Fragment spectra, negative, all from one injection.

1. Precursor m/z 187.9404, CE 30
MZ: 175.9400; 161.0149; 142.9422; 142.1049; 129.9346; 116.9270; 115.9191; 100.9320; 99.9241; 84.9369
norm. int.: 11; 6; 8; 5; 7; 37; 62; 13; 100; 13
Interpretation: Likely inorganic or metal-containing ion. RT 173 s.

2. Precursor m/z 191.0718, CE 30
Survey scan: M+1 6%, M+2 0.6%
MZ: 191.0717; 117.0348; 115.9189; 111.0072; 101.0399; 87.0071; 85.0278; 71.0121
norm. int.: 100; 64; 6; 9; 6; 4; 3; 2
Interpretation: By mass alone: 87.0071 C3H3O3-. RT 173 s.

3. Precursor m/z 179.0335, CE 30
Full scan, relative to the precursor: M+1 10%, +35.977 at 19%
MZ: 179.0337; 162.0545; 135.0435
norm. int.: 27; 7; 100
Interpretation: Mass differences fit CO2 to 135.0435. Likely Caffeic acid, O=C(O)C=Cc1ccc(O)c(O)c1 or a close isomer (C9H8O4, [M-H]-). RT 174 s.
Candidates for C9H8O4 [M-H]-, with the chance of each: Caffeic acid, O=C(O)C=Cc1ccc(O)c(O)c1 (0.42) | something else (0.58)

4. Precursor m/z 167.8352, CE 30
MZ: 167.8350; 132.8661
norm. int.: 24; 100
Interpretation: Likely inorganic or metal-containing ion. RT 174 s.

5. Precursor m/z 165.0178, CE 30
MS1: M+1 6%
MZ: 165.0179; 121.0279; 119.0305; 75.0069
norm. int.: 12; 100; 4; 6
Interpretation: Mass differences fit CO2 to 121.0279. C8H5O4-; most likely C8H6O4 as [M-H]-. No structure assigned. RT 175 s.

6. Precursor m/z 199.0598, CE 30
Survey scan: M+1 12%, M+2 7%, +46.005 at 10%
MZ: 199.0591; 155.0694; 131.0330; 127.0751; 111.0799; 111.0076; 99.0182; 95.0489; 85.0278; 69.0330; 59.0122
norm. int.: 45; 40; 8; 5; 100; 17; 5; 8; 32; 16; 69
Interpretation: Mass differences fit CO2 to 155.0694. Tentative composition C9H11O5-. RT 175 s.

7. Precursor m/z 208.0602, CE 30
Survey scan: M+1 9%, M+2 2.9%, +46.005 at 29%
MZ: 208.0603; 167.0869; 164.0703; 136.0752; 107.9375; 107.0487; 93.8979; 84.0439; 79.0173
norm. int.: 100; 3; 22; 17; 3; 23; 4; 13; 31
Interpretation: Mass differences fit CO2 to 164.0703, C5H7NO3 to 79.0173. Tentative composition C10H10NO4-. RT 176 s.
Candidates for C10H11NO4 [M-H]-, with the chance of each: CN1CC23C=CC(O2)C(C(=O)O)C3C1=O (0.12) | 1-(furan-2-ylmethyl)-5-oxopyrrolidine-2-carboxylic acid, O=C(O)C1CCC(=O)N1Cc1ccco1 (0.08) | something else (0.80)

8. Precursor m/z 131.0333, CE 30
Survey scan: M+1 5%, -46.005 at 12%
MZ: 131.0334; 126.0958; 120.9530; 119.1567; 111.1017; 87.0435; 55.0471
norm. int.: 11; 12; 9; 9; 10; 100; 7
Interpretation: Mass differences fit CO2 to 87.0435. By mass alone: 87.0435 C4H7O2-. RT 178 s.

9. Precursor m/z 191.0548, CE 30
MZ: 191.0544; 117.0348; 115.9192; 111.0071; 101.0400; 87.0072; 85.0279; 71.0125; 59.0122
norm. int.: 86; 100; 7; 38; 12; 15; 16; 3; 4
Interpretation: Composition C7H11O6-; not identified further. This scan alone may not settle the call. The spectrum may be mixed. RT 179 s.

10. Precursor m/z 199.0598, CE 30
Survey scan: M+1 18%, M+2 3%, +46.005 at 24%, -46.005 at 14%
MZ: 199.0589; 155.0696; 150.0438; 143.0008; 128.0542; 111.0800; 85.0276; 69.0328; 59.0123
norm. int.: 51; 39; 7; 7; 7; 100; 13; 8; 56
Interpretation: Mass differences fit CO2 to 155.0696. Tentative composition C9H11O5-. RT 179 s.

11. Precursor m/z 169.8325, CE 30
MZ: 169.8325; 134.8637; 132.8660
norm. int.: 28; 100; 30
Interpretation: Likely inorganic or metal-containing ion. This scan alone may not settle the call. RT 179 s.

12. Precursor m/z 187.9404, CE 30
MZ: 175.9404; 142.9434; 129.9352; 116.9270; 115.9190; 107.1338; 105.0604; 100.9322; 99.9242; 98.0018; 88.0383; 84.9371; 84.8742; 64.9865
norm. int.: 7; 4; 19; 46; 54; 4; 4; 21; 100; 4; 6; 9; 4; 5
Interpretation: Likely inorganic or metal-containing ion. RT 180 s.

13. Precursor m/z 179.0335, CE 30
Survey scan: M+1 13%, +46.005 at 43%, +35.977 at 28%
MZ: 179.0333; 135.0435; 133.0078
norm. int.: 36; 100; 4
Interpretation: Mass differences fit CO2 to 135.0435. C9H7O4-; most likely C9H8O4 as [M-H]-. No structure assigned. This scan alone may not settle the call. RT 181 s.
Candidates for C9H8O4 [M-H]-, with the chance of each: Caffeic acid, O=C(O)C=Cc1ccc(O)c(O)c1 (0.26) | 2,3-Dihydroxycinnamic acid, O=C(O)C=Cc1cccc(O)c1O (0.06) | COC(=O)c1ccc(C(=O)O)cc1 (0.05) | something else (0.63)

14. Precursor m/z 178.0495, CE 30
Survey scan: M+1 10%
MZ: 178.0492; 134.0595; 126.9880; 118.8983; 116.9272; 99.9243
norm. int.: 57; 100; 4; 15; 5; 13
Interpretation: Mass differences fit CO2 to 134.0595. C9H8NO3-; most likely C9H9NO3 as [M-H]-. No structure assigned. RT 181 s.
Candidates for C9H9NO3 [M-H]-, with the chance of each: 4-Acetamidobenzoic acid, CC(=O)Nc1ccc(C(=O)O)cc1 (0.14) | Hippuric acid, O=C(O)CNC(=O)c1ccccc1 (0.06) | something else (0.80)

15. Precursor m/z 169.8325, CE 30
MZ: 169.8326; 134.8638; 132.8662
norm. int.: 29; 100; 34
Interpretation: Likely inorganic or metal-containing ion. This scan alone may not settle the call. RT 183 s.

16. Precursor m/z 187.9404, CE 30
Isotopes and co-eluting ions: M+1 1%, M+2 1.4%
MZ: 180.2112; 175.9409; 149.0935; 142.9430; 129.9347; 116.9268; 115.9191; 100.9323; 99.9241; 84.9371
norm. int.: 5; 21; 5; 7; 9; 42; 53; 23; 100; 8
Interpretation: Likely inorganic or metal-containing ion. RT 183 s.

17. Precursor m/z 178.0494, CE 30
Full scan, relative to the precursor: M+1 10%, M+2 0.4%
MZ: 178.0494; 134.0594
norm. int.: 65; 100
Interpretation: Mass differences fit CO2 to 134.0594. Tentatively Hippuric acid, O=C(O)CNC(=O)c1ccccc1 (C9H9NO3, [M-H]-). RT 184 s.
Candidates for C9H9NO3 [M-H]-, with the chance of each: Hippuric acid, O=C(O)CNC(=O)c1ccccc1 (0.69) | something else (0.31)

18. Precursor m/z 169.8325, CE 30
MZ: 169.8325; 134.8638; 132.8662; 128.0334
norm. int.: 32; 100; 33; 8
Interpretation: Likely inorganic or metal-containing ion. This scan alone may not settle the call. RT 186 s.

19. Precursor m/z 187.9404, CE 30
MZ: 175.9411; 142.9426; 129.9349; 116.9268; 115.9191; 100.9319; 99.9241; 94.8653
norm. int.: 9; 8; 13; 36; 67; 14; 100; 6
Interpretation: Likely inorganic or metal-containing ion. RT 186 s.

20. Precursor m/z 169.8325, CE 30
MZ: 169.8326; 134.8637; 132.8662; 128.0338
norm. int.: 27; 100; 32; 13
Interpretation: Likely inorganic or metal-containing ion. This scan alone may not settle the call. RT 189 s.

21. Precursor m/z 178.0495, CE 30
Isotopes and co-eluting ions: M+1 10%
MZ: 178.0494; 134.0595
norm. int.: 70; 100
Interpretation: Mass differences fit CO2 to 134.0595. Tentatively Hippuric acid, O=C(O)CNC(=O)c1ccccc1 (C9H9NO3, [M-H]-). RT 191 s.
Candidates for C9H9NO3 [M-H]-, with the chance of each: Hippuric acid, O=C(O)CNC(=O)c1ccccc1 (0.69) | something else (0.31)

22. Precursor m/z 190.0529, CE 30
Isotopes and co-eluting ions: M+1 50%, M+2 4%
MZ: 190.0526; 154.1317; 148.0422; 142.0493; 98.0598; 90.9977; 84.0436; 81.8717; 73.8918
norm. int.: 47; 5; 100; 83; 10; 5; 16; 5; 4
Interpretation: Mass differences fit C2H2O to 148.0422, CH4S to 142.0493. By mass alone: 142.0493 C6H8NO3-. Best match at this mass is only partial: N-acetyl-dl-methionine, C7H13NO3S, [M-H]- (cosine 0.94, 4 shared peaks). RT 191 s.

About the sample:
Source: Homo sapiens
MS platform: Thermo Q Exactive Plus Orbitrap
Time: time point 12
Method: HILIC, negative mode
Material: jejunum lumen supernatant
Run details: factor: Time point 12
Title: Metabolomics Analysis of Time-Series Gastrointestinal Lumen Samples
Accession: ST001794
